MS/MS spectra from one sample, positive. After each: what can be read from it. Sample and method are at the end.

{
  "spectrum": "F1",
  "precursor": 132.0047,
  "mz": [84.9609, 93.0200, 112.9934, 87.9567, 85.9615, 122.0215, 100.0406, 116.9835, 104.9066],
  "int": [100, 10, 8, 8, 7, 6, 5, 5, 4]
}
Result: Likely inorganic or metal-containing ion. Retention 134 s.

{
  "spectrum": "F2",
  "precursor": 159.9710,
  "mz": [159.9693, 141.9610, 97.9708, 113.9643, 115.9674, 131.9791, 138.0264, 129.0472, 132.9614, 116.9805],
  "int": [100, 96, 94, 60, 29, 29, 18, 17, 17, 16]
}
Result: Likely inorganic or metal-containing ion. Retention 138 s.

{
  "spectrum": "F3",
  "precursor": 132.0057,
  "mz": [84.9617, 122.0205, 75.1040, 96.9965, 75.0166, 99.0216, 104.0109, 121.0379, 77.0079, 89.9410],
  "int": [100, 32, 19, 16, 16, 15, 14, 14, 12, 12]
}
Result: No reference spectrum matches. No formula scored well. Neutral losses: CO to 104.0109. Retention 167 s.

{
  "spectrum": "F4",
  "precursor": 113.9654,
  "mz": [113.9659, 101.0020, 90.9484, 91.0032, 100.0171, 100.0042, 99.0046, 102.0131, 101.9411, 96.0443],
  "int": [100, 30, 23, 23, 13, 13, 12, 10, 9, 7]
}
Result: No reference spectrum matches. No formula scored well. Retention 240 s.

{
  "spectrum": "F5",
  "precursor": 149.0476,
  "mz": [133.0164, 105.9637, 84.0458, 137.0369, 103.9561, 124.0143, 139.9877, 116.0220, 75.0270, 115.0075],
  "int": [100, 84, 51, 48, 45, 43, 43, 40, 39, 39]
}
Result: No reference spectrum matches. No formula scored well. Fragments with one fitting formula: 84.0458 C4H6NO+. Often a marker: 84.0458 (glutamate or glutamine fragment); isomers are possible. Retention 257 s.

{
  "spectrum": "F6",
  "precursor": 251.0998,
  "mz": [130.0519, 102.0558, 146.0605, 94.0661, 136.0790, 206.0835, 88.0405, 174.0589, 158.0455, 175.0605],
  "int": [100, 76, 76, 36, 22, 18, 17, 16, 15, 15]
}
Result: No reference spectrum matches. No formula scored well. Fragments with one fitting formula: 102.0558 C4H8NO2+, 94.0661 C6H8N+, 88.0405 C3H6NO2+. Retention 264 s.

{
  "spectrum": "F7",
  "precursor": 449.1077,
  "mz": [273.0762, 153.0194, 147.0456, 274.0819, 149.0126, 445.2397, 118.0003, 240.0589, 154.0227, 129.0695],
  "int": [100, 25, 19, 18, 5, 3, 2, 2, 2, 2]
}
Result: Ion formula C21H21O11+; adduct and structure open. This scan alone may not settle the call. Retention 273 s.

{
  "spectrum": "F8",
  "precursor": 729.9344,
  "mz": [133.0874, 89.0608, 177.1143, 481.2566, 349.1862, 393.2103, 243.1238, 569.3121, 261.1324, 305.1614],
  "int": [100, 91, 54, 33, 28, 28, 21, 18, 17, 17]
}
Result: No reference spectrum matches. No formula scored well. Fragments with one fitting formula: 133.0874 C6H13O3+, 89.0608 C4H9O2+. Often a marker: 133.0874 (polyethylene glycol unit), 89.0608 (polyethylene glycol unit); isomers are possible. Retention 313 s.

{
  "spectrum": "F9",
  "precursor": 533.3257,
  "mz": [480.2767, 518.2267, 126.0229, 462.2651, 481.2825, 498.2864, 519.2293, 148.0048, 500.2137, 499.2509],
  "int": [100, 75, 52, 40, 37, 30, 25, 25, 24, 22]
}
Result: Ion formula C26H49N2O7S+; adduct and structure open. Retention 313 s.

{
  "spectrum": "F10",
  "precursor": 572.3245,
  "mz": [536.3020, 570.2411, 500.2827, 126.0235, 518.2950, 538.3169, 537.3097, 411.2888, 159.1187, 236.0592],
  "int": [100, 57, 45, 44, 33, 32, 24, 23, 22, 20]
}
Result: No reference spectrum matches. No formula scored well. Neutral losses: 3 H2O to 518.2950. Fragments with one fitting formula: 159.1187 C12H15+. Retention 328 s.

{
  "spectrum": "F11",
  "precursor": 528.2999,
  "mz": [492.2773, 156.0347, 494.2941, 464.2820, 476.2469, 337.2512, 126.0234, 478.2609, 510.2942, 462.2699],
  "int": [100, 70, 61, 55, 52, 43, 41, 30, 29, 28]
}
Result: Ion formula C27H46NO7S+; adduct and structure open. Retention 328 s.

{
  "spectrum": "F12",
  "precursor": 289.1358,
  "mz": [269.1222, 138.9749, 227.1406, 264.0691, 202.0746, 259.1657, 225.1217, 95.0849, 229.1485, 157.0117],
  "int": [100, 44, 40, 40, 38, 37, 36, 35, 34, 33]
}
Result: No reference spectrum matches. No formula scored well. Neutral losses: CH2O2 + H2O to 225.1217. Retention 348 s.

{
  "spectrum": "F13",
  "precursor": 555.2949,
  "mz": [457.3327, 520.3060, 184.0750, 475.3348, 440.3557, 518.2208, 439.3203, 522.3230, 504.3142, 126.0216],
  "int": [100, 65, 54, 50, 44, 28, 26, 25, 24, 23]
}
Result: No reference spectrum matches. No formula scored well. Retention 360 s.

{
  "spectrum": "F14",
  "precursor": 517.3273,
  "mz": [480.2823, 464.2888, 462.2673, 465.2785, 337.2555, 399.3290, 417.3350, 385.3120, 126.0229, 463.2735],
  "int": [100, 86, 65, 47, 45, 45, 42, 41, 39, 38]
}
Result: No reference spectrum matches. No formula scored well. Retention 379 s.

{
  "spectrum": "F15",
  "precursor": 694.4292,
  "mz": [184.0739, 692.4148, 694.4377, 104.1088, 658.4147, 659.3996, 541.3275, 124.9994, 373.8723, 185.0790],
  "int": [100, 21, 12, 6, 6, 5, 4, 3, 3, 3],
  "ann": ["C5H15NO4P+", "", "precursor", "C5H14NO+", "C34H61NO9P+ loss of 2 H2O", "C34H60O10P+ loss of H2O + NH3", "", "", "", ""]
}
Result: Tentative composition C34H65NO11P+. This ion alone may not settle the call. Retention 515 s.

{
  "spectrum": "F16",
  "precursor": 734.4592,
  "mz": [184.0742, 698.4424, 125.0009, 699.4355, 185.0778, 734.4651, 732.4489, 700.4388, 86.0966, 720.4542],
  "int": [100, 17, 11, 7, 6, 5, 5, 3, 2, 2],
  "ann": ["C5H15NO4P+", "C37H65NO9P+ loss of 2 H2O", "C2H6O4P+", "", "", "precursor", "", "", "", ""]
}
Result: Tentative composition C37H69NO11P+. Retention 536 s.

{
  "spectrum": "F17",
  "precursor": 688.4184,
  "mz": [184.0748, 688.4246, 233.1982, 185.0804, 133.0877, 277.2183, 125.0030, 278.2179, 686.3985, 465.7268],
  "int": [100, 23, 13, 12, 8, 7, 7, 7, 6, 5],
  "ann": ["C5H15NO4P+", "precursor", "", "", "", "C18H29O2+", "", "", "", ""]
}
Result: Tentatively the lipid PS 29:3 (C35H62NO10P, [M+H]+). Retention 554 s.

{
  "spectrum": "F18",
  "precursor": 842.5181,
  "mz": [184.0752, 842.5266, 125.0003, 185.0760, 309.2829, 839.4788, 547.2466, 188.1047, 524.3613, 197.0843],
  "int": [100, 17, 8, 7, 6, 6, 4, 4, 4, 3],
  "ann": ["C5H15NO4P+", "precursor", "C2H6O4P+", "", "C20H37O2+", "", "", "", "C29H50NO7+", ""]
}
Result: Tentative composition C44H77NO12P+. Retention 555 s.

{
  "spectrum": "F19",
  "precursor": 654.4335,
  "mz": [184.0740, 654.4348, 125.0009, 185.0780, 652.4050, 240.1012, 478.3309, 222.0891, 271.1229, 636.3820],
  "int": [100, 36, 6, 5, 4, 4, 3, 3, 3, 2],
  "ann": ["C5H15NO4P+", "precursor", "C2H6O4P+", "", "", "", "", "", "", ""]
}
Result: Tentative composition C32H65NO10P+. Retention 559 s.

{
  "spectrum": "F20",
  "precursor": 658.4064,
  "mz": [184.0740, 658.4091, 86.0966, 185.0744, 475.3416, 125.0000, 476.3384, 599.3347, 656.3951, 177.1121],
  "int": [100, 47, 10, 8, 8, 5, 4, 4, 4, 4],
  "ann": ["", "precursor", "C5H12N+", "", "C27H48NaO5+ loss of C5H14NO4P", "", "C26H47NNaO5+ loss of C6H15O4P", "", "", ""]
}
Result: Tentative composition C32H62NNaO9P+. This ion alone may not settle the call. Retention 566 s.

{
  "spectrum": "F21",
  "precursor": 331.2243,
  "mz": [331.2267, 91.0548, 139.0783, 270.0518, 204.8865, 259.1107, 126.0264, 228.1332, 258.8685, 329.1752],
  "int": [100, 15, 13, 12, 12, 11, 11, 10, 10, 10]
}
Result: Ion formula C19H32NaO3+; adduct and structure open. This ion alone may not settle the call. Retention 595 s.

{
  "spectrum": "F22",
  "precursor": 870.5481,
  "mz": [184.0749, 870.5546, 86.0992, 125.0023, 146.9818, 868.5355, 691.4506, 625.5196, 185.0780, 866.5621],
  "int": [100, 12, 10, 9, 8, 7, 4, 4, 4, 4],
  "ann": ["C5H15NO4P+", "precursor", "", "", "", "", "", "", "", ""]
}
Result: Tentative composition C46H81NO12P+. Retention 644 s.
Ranked candidates: CCCCCC(O)C=CC1C(=O)CC(O)C1CCCCCCC(=O)OC(COC(=O)CCCCCCCCc1oc(CCC)c(C)c1C)COP(=O)(O)OCC[N+](C)(C)C as [M+H]+: 15%; CCCCCC(O)C=CC1C(=O)CC(O)C1CCCCCCC(=O)OCC(COP(=O)(O)OCC[N+](C)(C)C)OC(=O)CCCCCCCCc1oc(CCC)c(C)c1C as [M+H]+: 8%; CCC=CCC(C=CC1C2CC(OO2)C1CC=CCCCC(=O)OC(COC(=O)CCCCCCCC=CCCCCCCCC)COP(=O)([O-])OCC[N+](C)(C)C)OO as [M+H]+: 3%; none of these: 74%

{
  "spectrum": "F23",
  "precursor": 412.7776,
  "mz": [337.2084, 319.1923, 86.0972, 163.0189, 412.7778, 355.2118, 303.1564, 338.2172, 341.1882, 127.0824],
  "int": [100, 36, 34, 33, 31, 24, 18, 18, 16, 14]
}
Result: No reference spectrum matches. No formula scored well. Fragments with one fitting formula: 86.0972 C5H12N+. Retention 646 s.

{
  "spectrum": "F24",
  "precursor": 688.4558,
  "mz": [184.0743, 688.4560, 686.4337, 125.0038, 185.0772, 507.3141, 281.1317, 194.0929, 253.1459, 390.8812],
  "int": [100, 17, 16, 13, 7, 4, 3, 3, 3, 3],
  "ann": ["C5H15NO4P+", "precursor", "", "", "", "", "", "", "", ""]
}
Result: Tentative composition C36H67NO9P+. Class: Glycerophospholipids. Retention 653 s.

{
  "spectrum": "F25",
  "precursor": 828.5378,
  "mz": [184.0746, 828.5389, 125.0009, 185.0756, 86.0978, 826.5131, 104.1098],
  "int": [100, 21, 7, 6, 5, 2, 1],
  "ann": ["C5H15NO4P+", "precursor", "C2H6O4P+", "", "C5H12N+", "", ""]
}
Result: Likely the lipid PC 36:5;O3 (C44H78NO11P, [M+H]+). Retention 676 s.

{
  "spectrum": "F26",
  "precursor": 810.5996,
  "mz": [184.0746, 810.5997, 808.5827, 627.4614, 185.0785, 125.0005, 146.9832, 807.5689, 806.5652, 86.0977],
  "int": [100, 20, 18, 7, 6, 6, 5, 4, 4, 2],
  "ann": ["C5H15NO4P+", "precursor", "", "", "", "C2H6O4P+", "", "", "", ""]
}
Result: Likely formula C46H84NO8P ([M+H]+, ion C46H85NO8P+). Class: Glycerophospholipids. This scan alone may not settle the call. Retention 680 s.

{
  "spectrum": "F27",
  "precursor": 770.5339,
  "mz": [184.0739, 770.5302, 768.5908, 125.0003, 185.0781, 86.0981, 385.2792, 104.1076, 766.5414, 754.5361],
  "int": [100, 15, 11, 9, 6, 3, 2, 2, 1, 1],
  "ann": ["C5H15NO4P+", "precursor", "", "C2H6O4P+", "", "", "", "", "", ""]
}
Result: Tentatively the lipid PC 34:4;O (C42H76NO9P, [M+H]+). Retention 683 s.

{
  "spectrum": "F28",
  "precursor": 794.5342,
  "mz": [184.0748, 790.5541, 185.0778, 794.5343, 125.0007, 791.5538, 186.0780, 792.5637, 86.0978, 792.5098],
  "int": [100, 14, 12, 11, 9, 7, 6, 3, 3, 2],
  "ann": ["C5H15NO4P+", "", "", "precursor", "C2H6O4P+", "", "", "", "", ""]
}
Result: Likely the lipid PC 36:6;O (C44H76NO9P, [M+H]+). Retention 688 s.

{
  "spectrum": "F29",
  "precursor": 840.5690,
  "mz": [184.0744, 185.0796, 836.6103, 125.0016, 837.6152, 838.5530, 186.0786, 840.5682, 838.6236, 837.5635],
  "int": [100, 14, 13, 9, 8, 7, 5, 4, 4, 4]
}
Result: Tentative composition C44H84NNaO10P+. This ion alone may not settle the call. Retention 721 s.

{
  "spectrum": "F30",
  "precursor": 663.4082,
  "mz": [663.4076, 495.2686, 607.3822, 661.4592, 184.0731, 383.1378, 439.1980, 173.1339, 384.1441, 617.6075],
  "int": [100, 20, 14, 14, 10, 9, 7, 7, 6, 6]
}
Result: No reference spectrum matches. No formula scored well. Fragments with one fitting formula: 173.1339 C13H17+. Retention 723 s.

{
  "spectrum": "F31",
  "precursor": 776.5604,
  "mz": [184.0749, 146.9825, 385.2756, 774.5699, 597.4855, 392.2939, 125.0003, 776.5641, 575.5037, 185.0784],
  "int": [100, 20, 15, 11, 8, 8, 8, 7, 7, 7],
  "ann": ["C5H15NO4P+", "", "", "", "", "C20H43NO4P+", "C2H6O4P+", "precursor", "", ""]
}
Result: Tentative composition C45H79NO7P+. Class: Glycerophospholipids. Retention 788 s.

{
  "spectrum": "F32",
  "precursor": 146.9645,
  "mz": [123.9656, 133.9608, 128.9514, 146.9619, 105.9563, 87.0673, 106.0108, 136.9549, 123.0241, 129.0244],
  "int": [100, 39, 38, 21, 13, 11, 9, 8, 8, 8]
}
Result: Likely inorganic or metal-containing ion. Retention 850 s.

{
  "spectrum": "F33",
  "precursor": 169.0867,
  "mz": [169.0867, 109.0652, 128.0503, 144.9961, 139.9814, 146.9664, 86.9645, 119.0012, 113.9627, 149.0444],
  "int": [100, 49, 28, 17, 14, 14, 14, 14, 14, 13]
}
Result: Tentative composition C9H13O3+. Some main peaks are unassigned, so the spectrum may be mixed. Retention 866 s.

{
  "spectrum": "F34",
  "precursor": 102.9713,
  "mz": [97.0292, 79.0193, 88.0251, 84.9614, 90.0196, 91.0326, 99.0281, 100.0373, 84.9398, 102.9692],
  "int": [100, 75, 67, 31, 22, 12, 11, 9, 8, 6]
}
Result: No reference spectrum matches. No formula scored well. Neutral losses: H2O to 84.9614. Retention 894 s.

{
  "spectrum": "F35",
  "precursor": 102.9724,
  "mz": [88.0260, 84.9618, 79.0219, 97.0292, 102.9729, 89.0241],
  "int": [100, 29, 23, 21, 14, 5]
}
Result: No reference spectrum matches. No formula scored well. Neutral losses: H2O to 84.9618. Retention 896 s.

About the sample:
Organism: Mus musculus
Acquired on: maXis 4G
Preparation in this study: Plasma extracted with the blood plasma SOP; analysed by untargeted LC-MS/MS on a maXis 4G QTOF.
Group: germ-free mouse
Title: Nobel twin study blood plasma
